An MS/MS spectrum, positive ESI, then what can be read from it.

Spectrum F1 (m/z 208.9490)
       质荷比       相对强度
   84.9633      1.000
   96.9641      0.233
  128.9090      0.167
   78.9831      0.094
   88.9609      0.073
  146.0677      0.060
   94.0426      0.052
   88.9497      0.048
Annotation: Likely inorganic or metal-containing ion. It comes off at 36 s.

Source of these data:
Organism or sample type: Rhizoctonia solani
Acquired on: Xevo G2 Q-Tof
Preparation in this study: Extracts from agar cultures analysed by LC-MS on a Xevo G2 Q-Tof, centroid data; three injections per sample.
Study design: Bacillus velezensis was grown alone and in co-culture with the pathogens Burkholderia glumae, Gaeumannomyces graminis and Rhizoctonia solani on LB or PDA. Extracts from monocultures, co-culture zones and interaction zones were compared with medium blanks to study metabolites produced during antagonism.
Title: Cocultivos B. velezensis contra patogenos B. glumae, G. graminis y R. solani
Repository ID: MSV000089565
